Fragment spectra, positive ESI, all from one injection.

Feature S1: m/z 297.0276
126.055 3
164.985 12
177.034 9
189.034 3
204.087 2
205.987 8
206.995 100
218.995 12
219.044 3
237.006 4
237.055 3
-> Precursor loses C5H8O4 to 164.985. Tentative formulas, best first: C11H10N2O6P+ (71% of fragment height); C12H10ClN2O5+ (71% of fragment height). Top candidate: [M+H]+ of C11H9N2O6P. tR 15 s.

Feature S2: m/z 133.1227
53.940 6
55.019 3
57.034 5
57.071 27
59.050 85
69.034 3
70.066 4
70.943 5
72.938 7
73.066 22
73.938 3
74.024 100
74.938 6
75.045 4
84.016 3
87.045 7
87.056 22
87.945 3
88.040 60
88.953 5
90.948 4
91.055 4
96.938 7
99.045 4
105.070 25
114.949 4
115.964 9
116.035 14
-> Ion C7H17O2+, likely [M+H]+ of C7H16O2; structure open. Much of the strong signal is not assigned to this ion. tR 35 s.

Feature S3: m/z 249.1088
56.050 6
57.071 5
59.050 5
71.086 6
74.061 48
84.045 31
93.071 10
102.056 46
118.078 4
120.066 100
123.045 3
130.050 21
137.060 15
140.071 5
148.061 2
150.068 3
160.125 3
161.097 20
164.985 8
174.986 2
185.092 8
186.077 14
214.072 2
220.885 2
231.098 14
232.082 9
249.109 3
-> [M+H]+ of C9H16N2O6, probably gamma-glutamylthreonine, CC(O)C(NC(=O)CCC(N)C(=O)O)C(=O)O. Class: Carboxylic acids and derivatives. tR 47 s.
Possible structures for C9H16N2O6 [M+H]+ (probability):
gamma-glutamylthreonine, CC(O)C(NC(=O)CCC(N)C(=O)O)C(=O)O (0.75)
other (0.25)
Peak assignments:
56.050: C3H6N+
57.071: C4H9+
59.050: C3H7O+
71.086: C5H11+
74.061: C3H8NO+
84.045: C4H6NO+
93.071: C7H9+
102.056: C4H8NO2+
120.066: C4H10NO3+
130.050: C5H8NO3+
137.060: C8H9O2+
140.071: C7H10NO2+
185.092: C8H13N2O3+ (CH2O2 + H2O lost)
186.077: C8H12NO4+ (CH5NO2 lost)
231.098: C9H15N2O5+ (H2O lost)
232.082: C9H14NO6+ (NH3 lost)
249.109: precursor

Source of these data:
Species: Mus musculus
Mass spectrometer: Q-Exactive
Study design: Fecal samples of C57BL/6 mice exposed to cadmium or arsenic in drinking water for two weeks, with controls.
Sample: strain: C57BL/6; material: feces; method: nanoLC Q-Exactive positive DDA; time: 2 weeks exposure; medium: drinking water
Data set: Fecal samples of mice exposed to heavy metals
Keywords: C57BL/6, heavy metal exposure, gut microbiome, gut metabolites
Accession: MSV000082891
